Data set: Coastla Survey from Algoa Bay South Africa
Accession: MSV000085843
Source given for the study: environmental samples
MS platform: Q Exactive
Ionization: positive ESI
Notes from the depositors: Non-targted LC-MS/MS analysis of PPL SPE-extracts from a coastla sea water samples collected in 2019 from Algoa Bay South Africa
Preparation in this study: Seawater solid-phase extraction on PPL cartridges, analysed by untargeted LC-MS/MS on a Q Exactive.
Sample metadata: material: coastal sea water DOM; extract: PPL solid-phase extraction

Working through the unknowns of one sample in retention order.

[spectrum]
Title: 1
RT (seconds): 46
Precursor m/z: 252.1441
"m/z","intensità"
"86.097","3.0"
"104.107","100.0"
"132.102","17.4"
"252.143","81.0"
By mass alone: 132.102 C6H14NO2+, 104.107 C5H14NO+. Possible markers: 104.107 (choline). Ranked ion formulas (unconfirmed): C10H22NO6+ 0.77.

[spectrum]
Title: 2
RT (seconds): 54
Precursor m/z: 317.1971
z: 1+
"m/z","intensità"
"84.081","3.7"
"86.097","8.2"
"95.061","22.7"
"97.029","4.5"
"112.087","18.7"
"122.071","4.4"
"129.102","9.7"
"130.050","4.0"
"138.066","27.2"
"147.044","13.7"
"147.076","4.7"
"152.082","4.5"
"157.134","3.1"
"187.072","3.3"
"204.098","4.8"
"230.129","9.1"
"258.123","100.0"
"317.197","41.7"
Precursor loses C3H9N to 258.123. By mass alone: 138.066 C6H8N3O+, 129.102 C6H13N2O+, 112.087 C5H10N3+, 95.061 C5H7N2+, 86.097 C5H12N+.

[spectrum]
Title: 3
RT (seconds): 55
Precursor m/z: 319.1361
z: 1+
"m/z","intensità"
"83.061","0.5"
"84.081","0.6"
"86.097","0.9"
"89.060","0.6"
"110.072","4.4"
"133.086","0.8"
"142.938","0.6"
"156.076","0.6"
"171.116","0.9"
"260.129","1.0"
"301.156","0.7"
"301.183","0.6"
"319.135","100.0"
By mass alone: 133.086 C6H13O3+, 110.072 C5H8N3+, 89.060 C4H9O2+, 86.097 C5H12N+, 84.081 C5H10N+. Possible markers: 133.086 (polyethylene glycol unit), 110.072 (histidine immonium), 86.097 (leucine or isoleucine immonium). Ranked ion formulas (unconfirmed): C10H19N6O6+ 0.16.

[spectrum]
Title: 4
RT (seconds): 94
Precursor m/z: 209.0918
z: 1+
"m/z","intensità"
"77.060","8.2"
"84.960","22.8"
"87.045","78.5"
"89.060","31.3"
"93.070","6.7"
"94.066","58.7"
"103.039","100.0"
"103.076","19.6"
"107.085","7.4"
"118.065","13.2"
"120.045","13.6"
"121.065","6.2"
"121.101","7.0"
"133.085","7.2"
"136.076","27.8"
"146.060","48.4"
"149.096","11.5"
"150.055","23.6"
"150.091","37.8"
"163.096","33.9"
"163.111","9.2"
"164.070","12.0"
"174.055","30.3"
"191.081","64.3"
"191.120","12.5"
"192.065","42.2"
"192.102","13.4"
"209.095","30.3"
Precursor loses NH3 to 192.065, H2O to 191.081, H2O + NH3 to 174.055, CH3NO to 164.070. Likely Kynurenine, Nc1ccccc1C(=O)CC(N)C(=O)O or a close isomer (C10H12N2O3, [M+H]+). Confidence 0.74.
Possible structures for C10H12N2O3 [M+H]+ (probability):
- Kynurenine, Nc1ccccc1C(=O)CC(N)C(=O)O 49%
- something else 51%

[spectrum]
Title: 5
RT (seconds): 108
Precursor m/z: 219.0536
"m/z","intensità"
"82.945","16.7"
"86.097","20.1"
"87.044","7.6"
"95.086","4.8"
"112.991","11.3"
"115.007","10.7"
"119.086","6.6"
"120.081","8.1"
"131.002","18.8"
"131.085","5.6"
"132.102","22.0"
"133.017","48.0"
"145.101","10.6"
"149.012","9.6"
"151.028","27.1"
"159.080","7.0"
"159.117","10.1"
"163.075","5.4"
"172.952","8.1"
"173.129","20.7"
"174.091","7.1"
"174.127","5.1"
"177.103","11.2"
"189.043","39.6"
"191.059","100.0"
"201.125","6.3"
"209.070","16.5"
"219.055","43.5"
Reads as calcium adduct ion (CaC7H15O5+). Confidence 0.54.

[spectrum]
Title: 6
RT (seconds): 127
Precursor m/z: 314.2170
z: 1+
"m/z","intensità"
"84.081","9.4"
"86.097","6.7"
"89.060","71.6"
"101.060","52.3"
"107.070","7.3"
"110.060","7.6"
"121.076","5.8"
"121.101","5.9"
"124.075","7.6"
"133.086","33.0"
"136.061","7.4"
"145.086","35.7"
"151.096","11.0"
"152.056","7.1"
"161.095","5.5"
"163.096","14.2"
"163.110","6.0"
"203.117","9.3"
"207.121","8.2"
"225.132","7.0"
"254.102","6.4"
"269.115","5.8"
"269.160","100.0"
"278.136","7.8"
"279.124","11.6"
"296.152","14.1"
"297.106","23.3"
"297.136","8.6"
Precursor loses C2H7N to 269.160. Fragment formulas: 269.160 C11H25O7+, 89.060 C4H9O2+. C13H32NO7+; most likely C13H28O7 as [M+NH4]+. No structure assigned. Confidence 0.81.

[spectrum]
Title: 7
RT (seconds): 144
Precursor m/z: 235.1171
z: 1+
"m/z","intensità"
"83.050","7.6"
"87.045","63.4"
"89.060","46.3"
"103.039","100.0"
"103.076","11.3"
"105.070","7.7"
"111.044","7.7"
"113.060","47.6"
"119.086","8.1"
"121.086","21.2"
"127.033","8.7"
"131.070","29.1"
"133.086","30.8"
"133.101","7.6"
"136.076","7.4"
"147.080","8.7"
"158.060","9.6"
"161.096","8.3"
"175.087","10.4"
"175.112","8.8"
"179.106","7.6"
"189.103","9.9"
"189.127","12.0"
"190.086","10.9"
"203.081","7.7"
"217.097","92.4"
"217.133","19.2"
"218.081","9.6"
Precursor loses C5H8O4 to 103.076, C6H10O4 to 89.060. Assigned ions: 113.060 C6H9O2+, 103.039 C4H7O3+, 89.060 C4H9O2+, 87.045 C4H7O2+. C10H19O6+; most likely C10H18O6 as [M+H]+. No structure assigned. Confidence 0.84.

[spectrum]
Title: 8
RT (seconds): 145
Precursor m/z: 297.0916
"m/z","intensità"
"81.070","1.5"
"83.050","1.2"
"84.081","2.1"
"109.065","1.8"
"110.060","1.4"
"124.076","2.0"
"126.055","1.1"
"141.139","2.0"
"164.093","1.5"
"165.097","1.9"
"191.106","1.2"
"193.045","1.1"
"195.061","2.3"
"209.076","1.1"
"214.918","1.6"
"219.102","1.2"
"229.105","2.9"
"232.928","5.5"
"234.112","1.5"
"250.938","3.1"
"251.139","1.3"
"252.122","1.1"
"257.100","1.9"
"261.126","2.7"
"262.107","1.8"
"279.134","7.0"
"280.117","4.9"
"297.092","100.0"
By mass alone: 124.076 C7H10NO+, 110.060 C6H8NO+, 109.065 C7H9O+, 84.081 C5H10N+, 81.070 C6H9+. Possible markers: 84.081 (lysine or pipecolate immonium).

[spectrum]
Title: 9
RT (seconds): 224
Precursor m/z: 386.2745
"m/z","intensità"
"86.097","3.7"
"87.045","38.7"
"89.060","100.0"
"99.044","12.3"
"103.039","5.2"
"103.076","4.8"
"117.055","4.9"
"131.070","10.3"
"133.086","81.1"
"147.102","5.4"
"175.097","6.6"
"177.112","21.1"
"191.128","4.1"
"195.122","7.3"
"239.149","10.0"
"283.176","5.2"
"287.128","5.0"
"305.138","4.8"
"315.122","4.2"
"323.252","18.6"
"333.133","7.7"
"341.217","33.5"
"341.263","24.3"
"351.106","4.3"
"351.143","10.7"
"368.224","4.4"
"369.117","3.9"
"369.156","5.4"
Precursor loses C2H7N to 341.217. Tentative composition C17H40NO8+. Confidence 0.57.

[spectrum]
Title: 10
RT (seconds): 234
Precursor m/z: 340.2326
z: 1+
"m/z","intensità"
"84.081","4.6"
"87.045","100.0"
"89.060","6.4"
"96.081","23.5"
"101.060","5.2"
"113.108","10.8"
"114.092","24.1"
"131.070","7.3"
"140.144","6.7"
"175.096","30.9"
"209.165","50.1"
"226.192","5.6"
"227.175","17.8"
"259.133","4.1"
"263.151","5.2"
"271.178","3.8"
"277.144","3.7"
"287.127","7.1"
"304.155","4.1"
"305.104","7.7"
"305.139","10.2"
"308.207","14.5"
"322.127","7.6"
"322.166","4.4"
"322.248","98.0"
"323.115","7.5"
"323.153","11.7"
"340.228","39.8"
Precursor loses CH4O to 308.207. Composition C15H34NO7+; not identified further. This ion alone may not settle the call.

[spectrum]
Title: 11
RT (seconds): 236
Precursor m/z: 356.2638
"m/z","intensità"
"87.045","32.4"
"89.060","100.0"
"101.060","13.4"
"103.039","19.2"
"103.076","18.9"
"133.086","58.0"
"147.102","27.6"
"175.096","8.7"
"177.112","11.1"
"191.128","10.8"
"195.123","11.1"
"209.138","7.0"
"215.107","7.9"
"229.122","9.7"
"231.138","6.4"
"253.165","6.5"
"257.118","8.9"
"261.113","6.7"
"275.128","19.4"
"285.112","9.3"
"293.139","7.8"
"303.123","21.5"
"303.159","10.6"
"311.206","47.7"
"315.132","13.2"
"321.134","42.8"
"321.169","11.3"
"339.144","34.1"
Precursor loses C2H7N to 311.206. C16H38NO7+; most likely C16H34O7 as [M+NH4]+. No structure assigned. Likely class: Organooxygen compounds. Confidence 0.87.

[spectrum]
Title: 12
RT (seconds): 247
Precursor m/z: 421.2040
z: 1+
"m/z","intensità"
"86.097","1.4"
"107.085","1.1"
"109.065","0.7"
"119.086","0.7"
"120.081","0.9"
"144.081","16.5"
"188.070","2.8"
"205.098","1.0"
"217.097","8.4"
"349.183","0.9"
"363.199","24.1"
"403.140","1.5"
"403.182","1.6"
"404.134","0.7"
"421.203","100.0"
By mass alone: 144.081 C10H10N+, 86.097 C5H12N+.

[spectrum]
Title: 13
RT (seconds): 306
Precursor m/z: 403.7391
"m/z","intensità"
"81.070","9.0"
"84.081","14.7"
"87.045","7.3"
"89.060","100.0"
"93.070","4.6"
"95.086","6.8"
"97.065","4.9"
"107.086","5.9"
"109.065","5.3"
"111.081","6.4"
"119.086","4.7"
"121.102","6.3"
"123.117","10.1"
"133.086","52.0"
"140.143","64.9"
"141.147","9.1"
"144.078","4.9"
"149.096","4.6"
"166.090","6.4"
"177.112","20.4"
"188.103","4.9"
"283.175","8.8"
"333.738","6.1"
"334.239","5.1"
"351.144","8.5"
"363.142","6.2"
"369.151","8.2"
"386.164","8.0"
By mass alone: 140.143 C9H18N+, 133.086 C6H13O3+, 123.117 C9H15+, 89.060 C4H9O2+, 84.081 C5H10N+. Possible markers: 133.086 (polyethylene glycol unit), 89.060 (polyethylene glycol unit).

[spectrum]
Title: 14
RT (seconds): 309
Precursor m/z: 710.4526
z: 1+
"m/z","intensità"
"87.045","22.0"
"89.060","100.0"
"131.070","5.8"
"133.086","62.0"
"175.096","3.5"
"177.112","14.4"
C31H68NO16+; most likely C31H64O16 as [M+NH4]+. No structure assigned. Likely class: Organooxygen compounds. Confidence 0.86.
Possible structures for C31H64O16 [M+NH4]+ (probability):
- COCCOCCOCCOCCOCCOCCOCCOCCOCCOCCOCCOCCOCCOCCOCCO 15%
- OCCOCCOCCOCCOCCOCCOCCCOCCOCCOCCOCCOCCOCCOCCOCCO (in silico) 3%
- CC(COCCOCCOCCOCCOCCOCCOCCO)OCCOCCOCCOCCOCCOCCOCCO (in silico) 3%
- OCCOCCOCCOCCOCCOCCOCCOCCCOCCOCCOCCOCCOCCOCCOCCO (in silico) 3%
- something else 76%

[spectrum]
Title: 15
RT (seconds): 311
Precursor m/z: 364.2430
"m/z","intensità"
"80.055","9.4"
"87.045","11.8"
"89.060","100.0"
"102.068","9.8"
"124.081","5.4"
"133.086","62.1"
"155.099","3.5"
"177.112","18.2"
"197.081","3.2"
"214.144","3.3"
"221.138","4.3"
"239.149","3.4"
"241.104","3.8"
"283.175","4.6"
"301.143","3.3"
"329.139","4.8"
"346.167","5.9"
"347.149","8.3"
By mass alone: 133.086 C6H13O3+, 89.060 C4H9O2+, 87.045 C4H7O2+. Possible markers: 133.086 (polyethylene glycol unit), 89.060 (polyethylene glycol unit).

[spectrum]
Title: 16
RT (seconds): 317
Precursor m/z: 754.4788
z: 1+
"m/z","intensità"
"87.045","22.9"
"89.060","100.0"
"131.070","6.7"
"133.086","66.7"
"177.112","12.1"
[M+NH4]+ of C33H68O17; a weak lead is OCCCOCCOCCOCCOCCOCCOCCOCCOCCOCCOCCOCCOCCOCCOCCOCCO or something close to it. Confidence 0.51.
Possible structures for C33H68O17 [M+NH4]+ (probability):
- COCCOCCOCCOCCOCCOCCOCCOCCOCCOCCOCCOCCOCCOCCOCCOCCO 30%
- OCCCOCCOCCOCCOCCOCCOCCOCCOCCOCCOCCOCCOCCOCCOCCOCCO 4%
- something else 66%

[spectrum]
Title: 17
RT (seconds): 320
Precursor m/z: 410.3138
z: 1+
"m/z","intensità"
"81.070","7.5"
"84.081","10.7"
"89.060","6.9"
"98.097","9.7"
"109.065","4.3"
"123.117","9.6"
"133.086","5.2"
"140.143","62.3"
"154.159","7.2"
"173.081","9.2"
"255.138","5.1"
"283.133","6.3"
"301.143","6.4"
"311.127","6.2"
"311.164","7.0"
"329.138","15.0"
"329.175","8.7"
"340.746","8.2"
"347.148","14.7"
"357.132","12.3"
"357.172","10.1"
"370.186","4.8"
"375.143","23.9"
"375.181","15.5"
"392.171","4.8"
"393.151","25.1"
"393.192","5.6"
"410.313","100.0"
By mass alone: 140.143 C9H18N+, 123.117 C9H15+, 98.097 C6H12N+, 84.081 C5H10N+, 81.070 C6H9+. Possible markers: 84.081 (lysine or pipecolate immonium).

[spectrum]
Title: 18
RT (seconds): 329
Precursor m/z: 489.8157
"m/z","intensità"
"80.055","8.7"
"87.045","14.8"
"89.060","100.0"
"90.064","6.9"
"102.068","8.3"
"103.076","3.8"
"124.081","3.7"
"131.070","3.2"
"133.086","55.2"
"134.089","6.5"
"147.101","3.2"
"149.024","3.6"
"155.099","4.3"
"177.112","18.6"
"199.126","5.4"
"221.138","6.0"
By mass alone: 133.086 C6H13O3+, 89.060 C4H9O2+, 87.045 C4H7O2+. Possible markers: 133.086 (polyethylene glycol unit), 89.060 (polyethylene glycol unit).

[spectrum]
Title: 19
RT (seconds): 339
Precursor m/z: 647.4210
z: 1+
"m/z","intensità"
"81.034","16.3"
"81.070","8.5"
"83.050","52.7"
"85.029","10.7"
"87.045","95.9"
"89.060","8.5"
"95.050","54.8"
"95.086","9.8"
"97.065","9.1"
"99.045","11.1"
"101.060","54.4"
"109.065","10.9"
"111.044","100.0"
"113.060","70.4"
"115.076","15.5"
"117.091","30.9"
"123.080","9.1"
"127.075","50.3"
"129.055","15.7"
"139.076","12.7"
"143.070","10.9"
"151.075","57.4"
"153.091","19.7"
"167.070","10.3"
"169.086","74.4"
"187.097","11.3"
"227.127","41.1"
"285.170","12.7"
Ranked ion formulas (unconfirmed): C30H63O14+ 0.89. If right, neutral C30H62O14, [M+H]+. Under C30H63O14+: peaks explained: 169.086 C9H13O3+, 113.060 C6H9O2+, 111.044 C6H7O2+, 87.045 C4H7O2+.
